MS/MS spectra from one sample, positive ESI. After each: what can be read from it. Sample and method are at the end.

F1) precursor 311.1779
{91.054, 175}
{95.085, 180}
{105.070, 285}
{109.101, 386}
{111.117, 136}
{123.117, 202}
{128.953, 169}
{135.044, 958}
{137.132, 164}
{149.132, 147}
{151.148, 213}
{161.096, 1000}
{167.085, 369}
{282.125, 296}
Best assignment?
Small ions: 151.148 C11H19+, 109.101 C8H13+, 105.070 C8H9+. Elutes at 1122 s.

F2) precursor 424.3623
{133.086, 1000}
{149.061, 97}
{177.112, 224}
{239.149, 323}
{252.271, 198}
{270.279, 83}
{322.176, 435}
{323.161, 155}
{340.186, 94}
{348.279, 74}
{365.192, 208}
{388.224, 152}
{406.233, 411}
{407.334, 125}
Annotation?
Mass differences fit NH3 to 407.334. Likely Laureth-5, CCCCCCCCCCCCOCCOCCOCCOCCOCCO or a close isomer (C22H46O6, [M+NH4]+). Elutes at 1127 s.

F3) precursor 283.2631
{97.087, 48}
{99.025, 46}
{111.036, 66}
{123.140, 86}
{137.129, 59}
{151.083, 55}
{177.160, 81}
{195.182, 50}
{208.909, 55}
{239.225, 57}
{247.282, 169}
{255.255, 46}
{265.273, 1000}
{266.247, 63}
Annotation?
Ion formula probably C18H35O2+. Some main peaks are unassigned, so the spectrum may be mixed. Elutes at 1142 s.

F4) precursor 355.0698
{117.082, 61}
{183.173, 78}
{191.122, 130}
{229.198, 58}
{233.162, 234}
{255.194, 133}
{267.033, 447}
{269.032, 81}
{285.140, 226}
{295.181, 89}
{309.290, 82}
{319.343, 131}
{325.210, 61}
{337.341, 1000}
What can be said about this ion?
Likely siloxane background ion. This scan alone may not settle the call. Elutes at 1150 s.

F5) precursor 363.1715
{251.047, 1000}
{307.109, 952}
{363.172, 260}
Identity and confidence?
Mass differences fit C4H8 to 307.109. Likely formula C20H27O4P ([M+H]+, ion C20H28O4P+). Elutes at 1172 s.
Structure candidates for C20H27O4P [M+H]+, most likely first: bis(4-tert-butylphenyl) hydrogen phosphate, CC(C)(C)c1ccc(OP(=O)(O)Oc2ccc(C(C)(C)C)cc2)cc1 28% | bis(2-tert-butylphenyl) hydrogen phosphate, CC(C)(C)c1ccccc1OP(=O)(O)Oc1ccccc1C(C)(C)C 8% | something else 64%

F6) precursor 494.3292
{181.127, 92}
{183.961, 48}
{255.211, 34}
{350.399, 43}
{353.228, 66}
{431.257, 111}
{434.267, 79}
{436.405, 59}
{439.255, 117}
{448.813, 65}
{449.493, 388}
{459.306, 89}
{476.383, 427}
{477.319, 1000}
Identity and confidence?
Ion formula probably C28H48NO4S+. Some main peaks are unassigned, so the spectrum may be mixed. Elutes at 1175 s.

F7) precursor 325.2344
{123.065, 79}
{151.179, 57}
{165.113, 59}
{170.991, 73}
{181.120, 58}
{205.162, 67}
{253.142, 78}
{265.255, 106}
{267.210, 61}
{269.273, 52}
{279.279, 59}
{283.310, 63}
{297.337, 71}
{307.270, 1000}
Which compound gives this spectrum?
Small ions: 165.113 C8H13N4+, 123.065 C4H11O4+. Elutes at 1221 s.

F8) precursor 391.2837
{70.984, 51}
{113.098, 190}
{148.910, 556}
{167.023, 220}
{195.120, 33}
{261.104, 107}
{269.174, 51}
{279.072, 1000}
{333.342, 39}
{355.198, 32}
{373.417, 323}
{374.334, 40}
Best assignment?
Ion formula probably C24H39O4+. Some main peaks are unassigned, so the spectrum may be mixed. Elutes at 1249 s.

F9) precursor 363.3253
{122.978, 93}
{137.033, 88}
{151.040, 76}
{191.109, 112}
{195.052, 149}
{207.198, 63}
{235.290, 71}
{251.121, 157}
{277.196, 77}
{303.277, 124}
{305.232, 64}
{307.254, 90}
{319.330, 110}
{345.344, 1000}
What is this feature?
Ion formula probably C24H43O2+. This scan alone may not settle the call. Some main peaks are unassigned, so the spectrum may be mixed. Elutes at 1253 s.

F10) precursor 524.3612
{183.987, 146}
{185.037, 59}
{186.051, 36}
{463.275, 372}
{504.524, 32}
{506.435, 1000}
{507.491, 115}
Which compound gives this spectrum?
Ion formula probably C26H53NO7P+. The selected precursor is its M+2 isotope peak. Elutes at 1267 s.

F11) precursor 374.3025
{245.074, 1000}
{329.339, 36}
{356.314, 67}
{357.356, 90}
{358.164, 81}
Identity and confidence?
Ion formula C22H41NNaO2+; adduct and structure open. This ion alone may not settle the call. Some main peaks are unassigned, so the spectrum may be mixed. Elutes at 1298 s.

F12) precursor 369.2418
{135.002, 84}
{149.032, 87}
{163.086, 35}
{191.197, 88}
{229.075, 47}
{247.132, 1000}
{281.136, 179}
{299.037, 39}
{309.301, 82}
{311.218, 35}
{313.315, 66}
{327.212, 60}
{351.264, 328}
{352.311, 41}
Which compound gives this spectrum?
Ion formula probably C24H33O3+. Elutes at 1308 s.

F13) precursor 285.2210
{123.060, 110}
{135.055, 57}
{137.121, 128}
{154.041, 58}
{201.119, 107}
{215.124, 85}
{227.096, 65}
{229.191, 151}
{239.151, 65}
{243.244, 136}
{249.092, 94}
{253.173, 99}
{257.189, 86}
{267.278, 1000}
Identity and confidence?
Ion formula C20H29O+; adduct and structure open. This scan alone may not settle the call. Some main peaks are unassigned, so the spectrum may be mixed. Elutes at 1329 s.

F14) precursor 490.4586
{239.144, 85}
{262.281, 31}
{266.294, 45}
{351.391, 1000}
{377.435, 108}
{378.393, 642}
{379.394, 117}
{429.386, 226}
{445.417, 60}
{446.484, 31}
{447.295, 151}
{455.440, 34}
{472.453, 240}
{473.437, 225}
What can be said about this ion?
Ion formula C28H56N7+; adduct and structure open. This scan alone may not settle the call. Elutes at 1356 s.

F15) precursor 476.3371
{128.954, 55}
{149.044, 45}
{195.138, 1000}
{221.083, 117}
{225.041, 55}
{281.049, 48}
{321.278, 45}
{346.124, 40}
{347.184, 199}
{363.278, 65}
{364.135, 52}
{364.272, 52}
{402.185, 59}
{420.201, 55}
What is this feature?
Formula candidates: C28H46NO5+ (47% of fragment height). Elutes at 1362 s.

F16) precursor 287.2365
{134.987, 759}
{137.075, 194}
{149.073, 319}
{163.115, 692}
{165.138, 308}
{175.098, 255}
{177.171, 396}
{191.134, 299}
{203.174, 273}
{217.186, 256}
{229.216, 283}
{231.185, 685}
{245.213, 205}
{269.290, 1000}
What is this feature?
Ion formula probably C20H31O+. This scan alone may not settle the call. Some main peaks are unassigned, so the spectrum may be mixed. Elutes at 1417 s.

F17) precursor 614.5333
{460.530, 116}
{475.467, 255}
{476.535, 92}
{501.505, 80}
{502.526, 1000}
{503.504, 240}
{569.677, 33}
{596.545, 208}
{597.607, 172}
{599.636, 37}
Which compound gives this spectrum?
Likely inorganic or metal-containing ion. Elutes at 1418 s.

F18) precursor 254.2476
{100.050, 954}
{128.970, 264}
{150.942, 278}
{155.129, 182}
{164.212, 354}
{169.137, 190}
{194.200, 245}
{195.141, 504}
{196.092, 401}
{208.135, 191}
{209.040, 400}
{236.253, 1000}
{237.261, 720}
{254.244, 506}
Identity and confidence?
Unknown. Elutes at 1444 s.

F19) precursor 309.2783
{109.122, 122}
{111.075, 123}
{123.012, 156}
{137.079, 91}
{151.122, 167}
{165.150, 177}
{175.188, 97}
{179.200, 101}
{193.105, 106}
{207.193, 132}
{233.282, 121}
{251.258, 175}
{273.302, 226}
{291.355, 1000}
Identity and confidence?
Ion formula probably C20H37O2+. Some main peaks are unassigned, so the spectrum may be mixed. Elutes at 1472 s.

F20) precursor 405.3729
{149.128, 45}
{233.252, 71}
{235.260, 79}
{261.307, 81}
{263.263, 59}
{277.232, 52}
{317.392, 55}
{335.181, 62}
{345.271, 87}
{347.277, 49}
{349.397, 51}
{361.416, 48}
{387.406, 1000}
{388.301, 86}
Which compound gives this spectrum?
Ion formula probably C27H49O2+. This scan alone may not settle the call. Some main peaks are unassigned, so the spectrum may be mixed. Elutes at 1541 s.

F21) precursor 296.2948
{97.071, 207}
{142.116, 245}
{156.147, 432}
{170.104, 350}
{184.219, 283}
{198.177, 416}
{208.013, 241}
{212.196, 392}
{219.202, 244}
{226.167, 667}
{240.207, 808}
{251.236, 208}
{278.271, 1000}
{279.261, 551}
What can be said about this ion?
Mass differences fit C2H7N to 251.236. Ion formula C19H38NO+; adduct and structure open. This scan alone may not settle the call. Some main peaks are unassigned, so the spectrum may be mixed. Elutes at 1545 s.

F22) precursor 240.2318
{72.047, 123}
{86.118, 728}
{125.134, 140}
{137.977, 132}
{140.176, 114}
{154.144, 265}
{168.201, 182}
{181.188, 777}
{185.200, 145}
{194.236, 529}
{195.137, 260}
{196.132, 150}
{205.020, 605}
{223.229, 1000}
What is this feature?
Ion formula probably C15H30NO+. Some main peaks are unassigned, so the spectrum may be mixed. Elutes at 1570 s.

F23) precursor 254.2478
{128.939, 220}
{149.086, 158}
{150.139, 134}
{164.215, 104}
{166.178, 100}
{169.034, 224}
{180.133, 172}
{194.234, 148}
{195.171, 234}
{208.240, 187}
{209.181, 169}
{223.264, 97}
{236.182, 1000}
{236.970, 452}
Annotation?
Ion formula probably C16H32NO+. This scan alone may not settle the call. Some main peaks are unassigned, so the spectrum may be mixed. Elutes at 1581 s.

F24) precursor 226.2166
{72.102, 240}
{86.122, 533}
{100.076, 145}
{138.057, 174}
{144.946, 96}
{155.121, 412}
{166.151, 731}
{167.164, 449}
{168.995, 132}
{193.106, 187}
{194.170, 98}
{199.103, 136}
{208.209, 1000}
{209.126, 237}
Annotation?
Ion formula probably C14H28NO+. Some main peaks are unassigned, so the spectrum may be mixed. Elutes at 1584 s.

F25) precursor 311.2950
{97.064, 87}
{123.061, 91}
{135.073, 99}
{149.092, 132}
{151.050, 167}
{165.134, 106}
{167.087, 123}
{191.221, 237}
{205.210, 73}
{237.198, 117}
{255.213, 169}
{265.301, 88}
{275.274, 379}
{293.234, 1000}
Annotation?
Mass differences fit 2 H2O to 275.274. Ion formula C20H39O2+; adduct and structure open. This scan alone may not settle the call. Some main peaks are unassigned, so the spectrum may be mixed. Elutes at 1587 s.

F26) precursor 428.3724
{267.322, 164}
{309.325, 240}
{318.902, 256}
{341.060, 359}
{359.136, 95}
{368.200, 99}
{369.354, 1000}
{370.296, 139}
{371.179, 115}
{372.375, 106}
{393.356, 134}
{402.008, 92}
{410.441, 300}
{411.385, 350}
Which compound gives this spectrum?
Ion formula probably C25H50NO4+. Some main peaks are unassigned, so the spectrum may be mixed. Elutes at 1604 s.

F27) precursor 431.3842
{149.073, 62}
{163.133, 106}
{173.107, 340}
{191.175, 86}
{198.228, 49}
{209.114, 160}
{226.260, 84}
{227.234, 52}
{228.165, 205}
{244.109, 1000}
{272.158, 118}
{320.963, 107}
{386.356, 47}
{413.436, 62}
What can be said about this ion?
Small ions: 173.107 C11H13N2+, 163.133 C8H19O3+. Elutes at 1612 s.

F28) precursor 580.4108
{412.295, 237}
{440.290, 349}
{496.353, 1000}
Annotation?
Fragments: 496.353 C30H46N3O3+, 440.290 C26H38N3O3+, 412.295 C25H38N3O2+. Ion formula probably C35H54N3O4+. Elutes at 1614 s.

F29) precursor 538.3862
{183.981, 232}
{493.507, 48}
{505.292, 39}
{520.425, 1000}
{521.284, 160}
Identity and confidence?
Ion formula probably C27H57NO7P+. Some main peaks are unassigned, so the spectrum may be mixed. Elutes at 1671 s.

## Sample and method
Source: Homo sapiens
Acquired on: LTQ Orbitrap Velos
Study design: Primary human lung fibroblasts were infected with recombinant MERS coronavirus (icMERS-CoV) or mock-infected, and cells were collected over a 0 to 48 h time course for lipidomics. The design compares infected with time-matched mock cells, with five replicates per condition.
Material: primary lung fibroblasts
Time: 0 h
Method: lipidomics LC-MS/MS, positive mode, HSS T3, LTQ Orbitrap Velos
Treatment: mock infection (no virus)
Study: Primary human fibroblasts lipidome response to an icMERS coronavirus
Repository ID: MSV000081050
